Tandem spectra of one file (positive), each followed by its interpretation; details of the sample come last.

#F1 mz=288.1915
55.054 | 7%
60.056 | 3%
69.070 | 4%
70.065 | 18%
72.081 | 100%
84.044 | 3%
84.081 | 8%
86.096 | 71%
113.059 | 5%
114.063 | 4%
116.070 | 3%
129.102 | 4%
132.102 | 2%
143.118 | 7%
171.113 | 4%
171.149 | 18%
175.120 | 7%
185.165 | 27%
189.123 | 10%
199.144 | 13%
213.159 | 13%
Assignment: [M+H]+ of C13H25N3O4; a weak lead is Ile-Val-Gly, CCC(C)C(N)C(=O)NC(C(=O)NCC(=O)O)C(C)C or something close to it. Likely class: Polypeptides. Confidence 0.51. RT 0.9 min.
Chance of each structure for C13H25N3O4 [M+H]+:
- 0.43 Ile-Val-Gly, CCC(C)C(N)C(=O)NC(C(=O)NCC(=O)O)C(C)C
- 0.04 Val-Ile-Gly, CCC(C)C(NC(=O)C(N)C(C)C)C(=O)NCC(=O)O
- 0.53 none of these
Annotated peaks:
- 55.054 C4H7+
- 70.065 C4H8N+
- 72.081 C4H10N+
- 84.081 C5H10N+
- 86.096 C5H12N+
- 113.059 C6H9O2+
- 143.118 C7H15N2O+
- 171.149 C9H19N2O+
- 185.165 C10H21N2O+
- 189.123 C8H17N2O3+ loss of C5H9NO
- 199.144 C10H19N2O2+ loss of C3H7NO2
- 213.159 C11H21N2O2+ loss of C2H5NO2

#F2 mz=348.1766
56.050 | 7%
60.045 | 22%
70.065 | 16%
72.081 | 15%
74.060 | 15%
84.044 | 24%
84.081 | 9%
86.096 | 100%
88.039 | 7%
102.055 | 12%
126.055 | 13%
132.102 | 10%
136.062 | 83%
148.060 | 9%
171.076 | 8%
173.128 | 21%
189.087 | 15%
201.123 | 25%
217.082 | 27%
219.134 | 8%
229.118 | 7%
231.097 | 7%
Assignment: [M+H]+ of C14H25N3O7; a weak lead is Ser-Glu-Ile, CCC(C)C(NC(=O)C(CCC(=O)O)NC(=O)C(N)CO)C(=O)O or something close to it. Confidence 0.52. RT 0.9 min.
Chance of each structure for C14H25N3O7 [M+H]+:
- 0.15 Ser-Glu-Ile, CCC(C)C(NC(=O)C(CCC(=O)O)NC(=O)C(N)CO)C(=O)O
- 0.85 none of these
Annotated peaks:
- 56.050 C3H6N+
- 60.045 C2H6NO+
- 70.065 C4H8N+
- 72.081 C4H10N+
- 74.060 C3H8NO+
- 84.044 C4H6NO+
- 84.081 C5H10N+
- 86.096 C5H12N+
- 88.039 C3H6NO2+
- 102.055 C4H8NO2+
- 126.055 C6H8NO2+
- 132.102 C6H14NO2+
- 148.060 C5H10NO4+
- 171.076 C7H11N2O3+
- 173.128 C8H17N2O2+
- 189.087 C7H13N2O4+
- 201.123 C9H17N2O3+
- 217.082 C8H13N2O5+
- 219.134 C9H19N2O4+
- 229.118 C10H17N2O4+
- 231.097 C9H15N2O5+

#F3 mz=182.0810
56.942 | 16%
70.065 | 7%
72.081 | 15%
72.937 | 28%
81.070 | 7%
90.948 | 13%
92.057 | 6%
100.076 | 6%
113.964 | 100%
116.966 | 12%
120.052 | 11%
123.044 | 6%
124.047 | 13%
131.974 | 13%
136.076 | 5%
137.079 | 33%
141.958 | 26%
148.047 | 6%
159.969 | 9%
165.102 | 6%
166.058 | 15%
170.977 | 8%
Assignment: Tentative composition C9H12NO3+. Some main peaks are unassigned, so the spectrum may be mixed. RT 1.0 min.

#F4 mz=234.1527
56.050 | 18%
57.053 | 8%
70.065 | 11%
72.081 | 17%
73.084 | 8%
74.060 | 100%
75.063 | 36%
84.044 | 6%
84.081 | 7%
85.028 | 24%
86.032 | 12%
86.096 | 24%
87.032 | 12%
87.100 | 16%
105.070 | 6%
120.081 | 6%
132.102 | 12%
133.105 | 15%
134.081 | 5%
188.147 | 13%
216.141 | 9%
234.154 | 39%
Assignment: Likely formula C10H20N2O4 ([M+H]+, ion C10H21N2O4+). The selected precursor is its M+1 isotope peak. Confidence 0.93. RT 1.0 min.

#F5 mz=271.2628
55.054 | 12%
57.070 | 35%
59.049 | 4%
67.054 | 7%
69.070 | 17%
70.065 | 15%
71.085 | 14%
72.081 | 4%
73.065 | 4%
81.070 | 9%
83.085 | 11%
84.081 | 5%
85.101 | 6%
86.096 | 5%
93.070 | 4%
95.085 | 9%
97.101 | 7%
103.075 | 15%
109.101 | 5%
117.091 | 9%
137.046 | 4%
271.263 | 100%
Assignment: Low-mass fragments fit 117.091 C6H13O2+, 103.075 C5H11O2+, 97.101 C7H13+, 85.101 C6H13+, 83.085 C6H11+, 73.065 C4H9O+, 71.085 C5H11+, 70.065 C4H8N+, 69.070 C5H9+, 67.054 C5H7+, 59.049 C3H7O+, 57.070 C4H9+, 55.054 C4H7+. Possible markers: 70.065 (proline immonium). Formula: undetermined. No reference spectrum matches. RT 1.0 min.

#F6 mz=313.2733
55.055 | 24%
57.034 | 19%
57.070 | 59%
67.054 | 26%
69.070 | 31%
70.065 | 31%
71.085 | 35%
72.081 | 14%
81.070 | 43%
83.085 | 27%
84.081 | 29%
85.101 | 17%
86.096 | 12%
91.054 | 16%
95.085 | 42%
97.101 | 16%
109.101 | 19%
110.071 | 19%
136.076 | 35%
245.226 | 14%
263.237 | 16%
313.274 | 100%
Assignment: Low-mass fragments fit 110.071 C5H8N3+, 109.101 C8H13+, 97.101 C7H13+, 95.085 C7H11+, 91.054 C7H7+, 86.096 C5H12N+, 85.101 C6H13+, 84.081 C5H10N+, 83.085 C6H11+, 81.070 C6H9+, 72.081 C4H10N+, 71.085 C5H11+, 70.065 C4H8N+, 69.070 C5H9+, 67.054 C5H7+, 57.070 C4H9+, 57.034 C3H5O+, 55.055 C4H7+. Possible markers: 110.071 (histidine immonium), 91.054 (benzyl or tropylium), 86.096 (leucine or isoleucine immonium). Formula: undetermined. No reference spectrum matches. RT 1.1 min.

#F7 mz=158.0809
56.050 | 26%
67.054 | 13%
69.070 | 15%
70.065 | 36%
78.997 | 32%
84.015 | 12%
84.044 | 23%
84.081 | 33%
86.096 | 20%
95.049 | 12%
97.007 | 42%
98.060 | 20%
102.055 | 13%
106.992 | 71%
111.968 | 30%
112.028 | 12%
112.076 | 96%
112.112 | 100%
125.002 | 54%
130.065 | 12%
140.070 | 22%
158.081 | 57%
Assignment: Ion formula C7H12NO3+; adduct and structure open. RT 0.9 min.

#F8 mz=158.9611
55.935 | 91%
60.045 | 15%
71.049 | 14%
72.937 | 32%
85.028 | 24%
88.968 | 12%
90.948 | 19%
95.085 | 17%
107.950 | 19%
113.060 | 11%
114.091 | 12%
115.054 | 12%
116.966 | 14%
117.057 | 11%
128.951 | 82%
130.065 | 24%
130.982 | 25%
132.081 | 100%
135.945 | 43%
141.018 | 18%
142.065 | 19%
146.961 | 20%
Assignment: Probably not a sample metabolite as such: iron adduct ion, FeC3H5NO3+. Confidence 0.97. RT 1.1 min.

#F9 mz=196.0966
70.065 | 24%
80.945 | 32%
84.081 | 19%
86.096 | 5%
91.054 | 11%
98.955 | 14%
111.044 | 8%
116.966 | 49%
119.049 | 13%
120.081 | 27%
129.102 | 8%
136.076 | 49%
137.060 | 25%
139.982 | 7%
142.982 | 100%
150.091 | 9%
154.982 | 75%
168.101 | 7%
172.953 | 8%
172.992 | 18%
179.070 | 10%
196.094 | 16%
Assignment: Ion formula C10H14NO3+; adduct and structure open. Some main peaks are unassigned, so the spectrum may be mixed. RT 1.0 min.

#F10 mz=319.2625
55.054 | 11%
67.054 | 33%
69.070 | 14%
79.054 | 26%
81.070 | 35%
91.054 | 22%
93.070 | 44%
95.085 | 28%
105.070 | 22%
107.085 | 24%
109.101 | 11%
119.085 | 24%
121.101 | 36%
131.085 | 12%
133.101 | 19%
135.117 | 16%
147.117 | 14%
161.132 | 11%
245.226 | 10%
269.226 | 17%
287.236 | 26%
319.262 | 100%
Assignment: Mass differences fit CH4O to 287.236. Low-mass fragments fit 161.132 C12H17+, 147.117 C11H15+, 135.117 C10H15+, 133.101 C10H13+, 131.085 C10H11+, 121.101 C9H13+, 119.085 C9H11+, 109.101 C8H13+, 107.085 C8H11+, 105.070 C8H9+, 95.085 C7H11+, 93.070 C7H9+, 91.054 C7H7+, 81.070 C6H9+, 79.054 C6H7+, 69.070 C5H9+, 67.054 C5H7+, 55.054 C4H7+. Possible markers: 91.054 (benzyl or tropylium). Formula: undetermined. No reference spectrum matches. RT 1.1 min.

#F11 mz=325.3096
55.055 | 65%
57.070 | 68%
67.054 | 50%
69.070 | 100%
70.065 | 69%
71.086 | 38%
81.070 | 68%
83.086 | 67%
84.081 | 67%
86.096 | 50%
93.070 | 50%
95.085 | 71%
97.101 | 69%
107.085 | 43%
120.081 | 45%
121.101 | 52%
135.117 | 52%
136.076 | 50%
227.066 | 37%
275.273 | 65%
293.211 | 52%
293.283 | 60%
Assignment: Mass differences fit CH4O to 293.283. Low-mass fragments fit 121.101 C9H13+, 120.081 C8H10N+, 107.085 C8H11+, 97.101 C7H13+, 95.085 C7H11+, 93.070 C7H9+, 86.096 C5H12N+, 84.081 C5H10N+, 83.086 C6H11+, 81.070 C6H9+, 71.086 C5H11+, 70.065 C4H8N+, 69.070 C5H9+, 67.054 C5H7+, 57.070 C4H9+, 55.055 C4H7+. Possible markers: 120.081 (phenylalanine immonium), 86.096 (leucine or isoleucine immonium), 84.081 (lysine or pipecolate immonium). Formula: undetermined. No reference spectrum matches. RT 1.0 min.

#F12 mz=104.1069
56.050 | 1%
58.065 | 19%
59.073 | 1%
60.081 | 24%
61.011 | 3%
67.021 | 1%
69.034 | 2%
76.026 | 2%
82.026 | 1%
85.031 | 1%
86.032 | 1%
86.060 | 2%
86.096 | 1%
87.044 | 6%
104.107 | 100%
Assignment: [M]+ of C5H14NO; best candidate, uncertain: Choline, C[N+](C)(C)CCO. Confidence 0.69. RT 1.0 min.
Chance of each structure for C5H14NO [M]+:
- 0.69 Choline, C[N+](C)(C)CCO
- 0.31 none of these
Annotated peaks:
- 56.050 C3H6N+ loss of C2H8O
- 58.065 C3H8N+ loss of C2H6O
- 60.081 C3H10N+ loss of C2H4O
- 104.107 C5H14NO+ precursor

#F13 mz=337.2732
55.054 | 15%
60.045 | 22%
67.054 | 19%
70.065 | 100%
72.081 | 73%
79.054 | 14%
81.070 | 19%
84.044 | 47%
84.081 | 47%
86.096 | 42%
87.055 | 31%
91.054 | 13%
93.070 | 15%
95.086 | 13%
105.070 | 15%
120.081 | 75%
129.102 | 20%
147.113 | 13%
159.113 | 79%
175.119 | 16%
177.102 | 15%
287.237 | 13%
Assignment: Low-mass fragments fit 129.102 C6H13N2O+, 120.081 C8H10N+, 105.070 C8H9+, 95.086 C7H11+, 93.070 C7H9+, 91.054 C7H7+, 87.055 C3H7N2O+, 86.096 C5H12N+, 84.081 C5H10N+, 84.044 C4H6NO+, 81.070 C6H9+, 79.054 C6H7+, 72.081 C4H10N+, 70.065 C4H8N+, 67.054 C5H7+, 60.045 C2H6NO+, 55.054 C4H7+. Possible markers: 120.081 (phenylalanine immonium), 86.096 (leucine or isoleucine immonium), 84.081 (lysine or pipecolate immonium). Formula: undetermined. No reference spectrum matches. RT 0.9 min.

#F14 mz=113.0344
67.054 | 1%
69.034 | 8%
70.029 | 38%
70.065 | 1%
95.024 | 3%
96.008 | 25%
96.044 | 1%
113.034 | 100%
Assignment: [M+H]+ of C4H4N2O2; a weak lead is Uracil, O=c1cc[nH]c(=O)[nH]1 or something close to it. Likely class: Diazines. Confidence 0.58. RT 1.0 min.
Chance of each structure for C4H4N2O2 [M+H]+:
- 0.40 Uracil, O=c1cc[nH]c(=O)[nH]1
- 0.60 none of these
Annotated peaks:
- 70.029 C3H4NO+ loss of HNCO
- 95.024 C4H3N2O+ loss of H2O
- 96.008 C4H2NO2+ loss of NH3
- 113.034 C4H5N2O2+ precursor

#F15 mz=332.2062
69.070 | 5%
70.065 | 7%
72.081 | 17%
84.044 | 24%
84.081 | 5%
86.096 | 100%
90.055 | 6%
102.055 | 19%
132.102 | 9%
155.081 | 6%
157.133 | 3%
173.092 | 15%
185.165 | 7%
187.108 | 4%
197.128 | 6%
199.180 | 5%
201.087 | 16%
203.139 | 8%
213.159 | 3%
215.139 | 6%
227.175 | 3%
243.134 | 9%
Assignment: Tentative composition C16H30NO6+. This scan alone may not settle the call. Confidence 0.69. RT 1.1 min.
Annotated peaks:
- 69.070 C5H9+
- 70.065 C4H8N+
- 72.081 C4H10N+
- 84.044 C4H6NO+
- 84.081 C5H10N+
- 86.096 C5H12N+
- 90.055 C3H8NO2+
- 102.055 C4H8NO2+
- 132.102 C6H14NO2+

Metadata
Organism: Mus musculus
Acquired on: Q Exactive
Preparation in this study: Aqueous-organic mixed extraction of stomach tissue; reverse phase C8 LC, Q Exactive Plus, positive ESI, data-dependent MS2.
Study design: Mouse stomach tissue and stomach content were profiled by untargeted LC-MS/MS to map the gut metabolome in Chagas disease. Infected and uninfected mice were sampled at two time points (12 and 89 days).
Sample: time: 89 days; method: C8 reverse phase, positive ESI, Q Exactive Plus, ddMS2; stomach position: left; material: stomach tissue; health: Chagas disease (infected)
Project: Mice GIMap Stomach Positive
